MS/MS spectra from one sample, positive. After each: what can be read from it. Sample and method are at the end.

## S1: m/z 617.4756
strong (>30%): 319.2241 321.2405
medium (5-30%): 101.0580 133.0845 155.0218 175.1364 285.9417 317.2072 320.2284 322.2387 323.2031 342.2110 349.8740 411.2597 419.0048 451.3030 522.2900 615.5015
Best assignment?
Ion formula probably C36H66NaO6+. (p = 0.50). tR 389 s.
Fragment ions: 101.0580 = C5H9O2+

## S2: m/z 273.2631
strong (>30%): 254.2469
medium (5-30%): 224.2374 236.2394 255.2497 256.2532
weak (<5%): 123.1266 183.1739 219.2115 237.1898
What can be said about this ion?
Ion formula probably C16H34NO2+. What was isolated is the M+1 isotope of that ion. (p = 0.86). tR 286 s.

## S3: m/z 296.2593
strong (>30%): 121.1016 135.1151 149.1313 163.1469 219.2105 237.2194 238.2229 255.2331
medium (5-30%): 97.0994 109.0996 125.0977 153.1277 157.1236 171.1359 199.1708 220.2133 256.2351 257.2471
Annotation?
Ion formula probably C18H34NO2+. This ion alone may not settle the call. (p = 0.77). tR 431 s.
Fragment ions: 257.2471 = C16H33O2+ loss of C2HN; 255.2331 = C16H31O2+ loss of C2H3N; 237.2194 = C16H29O+ loss of C2H5NO; 219.2105 = C16H27+ loss of C2H7NO2; 171.1359 = C10H19O2+ loss of C8H15N; 163.1469 = C12H19+ loss of C6H15NO2; 153.1277 = C10H17O+ loss of C8H17NO; 149.1313 = C11H17+ loss of C7H17NO2; 135.1151 = C10H15+ loss of C8H19NO2; 121.1016 = C9H13+ loss of C9H21NO2; 109.0996 = C8H13+ loss of C10H21NO2; 97.0994 = C7H13+ loss of C11H21NO2

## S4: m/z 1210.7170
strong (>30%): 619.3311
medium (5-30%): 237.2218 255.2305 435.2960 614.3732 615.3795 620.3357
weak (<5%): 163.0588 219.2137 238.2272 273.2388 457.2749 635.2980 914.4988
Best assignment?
Ion formula probably C56H108NO26+. This ion alone may not settle the call. Some main peaks are unassigned, so the spectrum may be mixed. tR 265 s.

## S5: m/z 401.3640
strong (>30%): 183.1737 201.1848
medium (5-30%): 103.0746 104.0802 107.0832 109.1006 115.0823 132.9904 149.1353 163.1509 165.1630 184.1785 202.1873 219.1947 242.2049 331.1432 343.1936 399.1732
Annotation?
Ion formula probably C24H49O4+. (p = 0.64). tR 375 s.
Fragment ions: 219.1947 = C12H27O3+ loss of C12H22O; 201.1848 = C12H25O2+; 183.1737 = C12H23O+; 165.1630 = C12H21+; 109.1006 = C8H13+; 107.0832 = C8H11+; 103.0746 = C5H11O2+

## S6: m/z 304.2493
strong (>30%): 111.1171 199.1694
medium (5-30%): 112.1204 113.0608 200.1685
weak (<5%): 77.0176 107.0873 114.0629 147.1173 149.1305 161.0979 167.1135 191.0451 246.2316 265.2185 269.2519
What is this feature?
Ion formula probably C16H34NO4+. (p = 0.68). tR 400 s.
Fragment ions: 199.1694 = C12H23O2+ loss of C4H11NO2; 113.0608 = C6H9O2+ loss of C10H25NO2; 111.1171 = C8H15+ loss of C8H19NO4
Structure candidates for C16H30O4 [M+NH4]+, most likely first: 2,2,4-Trimethyl-1,3-pentadienol diisobutyrate, CC(C)C(=O)OCC(C)(C)C(OC(=O)C(C)C)C(C)C 0.30; not listed 0.70

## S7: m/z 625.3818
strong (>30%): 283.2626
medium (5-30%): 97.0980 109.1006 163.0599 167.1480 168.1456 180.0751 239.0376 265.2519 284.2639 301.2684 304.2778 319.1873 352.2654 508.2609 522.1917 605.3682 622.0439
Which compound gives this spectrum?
Ion formula probably C30H57O13+. (p = 0.83). tR 294 s.
Fragment ions: 319.1873 = C19H27O4+; 283.2626 = C18H35O2+; 265.2519 = C18H33O+; 239.0376 = C7H11O9+; 163.0599 = C6H11O5+; 109.1006 = C8H13+
Structure candidates for C30H56O13 [M+H]+, most likely first: CC(CCCCCCCCCCCCCCCC(=O)O)OC1OC(CO)C(O)C(O)C1OC1OC(CO)C(O)C(O)C1O 0.31; O=C(O)CCCCCCCCCCCCCCCCCOC1OC(CO)C(O)C(O)C1OC1OC(CO)C(O)C(O)C1O 0.14; CCC(CCCCCCCCCCCCCCC(=O)O)OC1OC(CO)C(O)C(O)C1OC1OC(CO)C(O)C(O)C1O 0.14; not listed 0.41

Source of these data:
Sample origin: Homo sapiens
Instrument: maXis
Study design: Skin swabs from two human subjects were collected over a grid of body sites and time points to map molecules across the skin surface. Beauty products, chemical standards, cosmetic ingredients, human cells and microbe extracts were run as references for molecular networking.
Material: skin swab
Data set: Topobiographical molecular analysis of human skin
